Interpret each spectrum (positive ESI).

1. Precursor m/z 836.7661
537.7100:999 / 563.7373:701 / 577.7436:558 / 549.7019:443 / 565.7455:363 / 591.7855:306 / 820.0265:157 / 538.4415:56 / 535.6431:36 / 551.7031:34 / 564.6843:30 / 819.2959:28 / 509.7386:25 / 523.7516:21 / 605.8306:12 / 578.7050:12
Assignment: Composition C52H102NO6+; not identified further. This scan alone may not settle the call. Observed at 4256 s.

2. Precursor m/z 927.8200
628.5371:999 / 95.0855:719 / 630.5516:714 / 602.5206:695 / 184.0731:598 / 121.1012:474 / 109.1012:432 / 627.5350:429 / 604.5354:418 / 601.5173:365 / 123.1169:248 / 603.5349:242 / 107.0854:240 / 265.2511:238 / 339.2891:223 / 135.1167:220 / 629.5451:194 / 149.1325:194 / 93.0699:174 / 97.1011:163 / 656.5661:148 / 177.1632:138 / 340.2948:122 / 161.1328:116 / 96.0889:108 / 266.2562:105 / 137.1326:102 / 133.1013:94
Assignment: By mass alone: 161.1328 C12H17+, 149.1325 C11H17+, 137.1326 C10H17+, 135.1167 C10H15+, 133.1013 C10H13+, 123.1169 C9H15+, 121.1012 C9H13+, 109.1012 C8H13+, 107.0854 C8H11+, 97.1011 C7H13+, 95.0855 C7H11+, 93.0699 C7H9+. Observed at 4259 s.

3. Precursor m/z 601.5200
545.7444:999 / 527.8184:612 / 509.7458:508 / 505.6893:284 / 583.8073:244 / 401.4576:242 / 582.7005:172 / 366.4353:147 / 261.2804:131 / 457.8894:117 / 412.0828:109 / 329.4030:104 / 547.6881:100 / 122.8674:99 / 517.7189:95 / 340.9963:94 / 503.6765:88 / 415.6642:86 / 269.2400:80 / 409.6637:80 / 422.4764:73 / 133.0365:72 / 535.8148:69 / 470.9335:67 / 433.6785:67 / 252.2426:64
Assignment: Tentative composition C39H69O4+. This scan alone may not settle the call. Observed at 4254 s.

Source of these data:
Species: Homo sapiens
Mass spectrometer: LTQ Orbitrap Velos
Preparation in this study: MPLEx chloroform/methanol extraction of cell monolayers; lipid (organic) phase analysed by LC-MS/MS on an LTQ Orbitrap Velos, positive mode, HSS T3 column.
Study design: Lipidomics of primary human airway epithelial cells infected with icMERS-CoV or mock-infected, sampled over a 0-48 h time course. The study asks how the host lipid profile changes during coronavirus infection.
Run details: treatment: icMERS-CoV infection; method: lipidomics LC-MS/MS positive mode, HSS T3 column, LTQ Orbitrap Velos; time: 36 h; material: primary human airway epithelial cells
Study: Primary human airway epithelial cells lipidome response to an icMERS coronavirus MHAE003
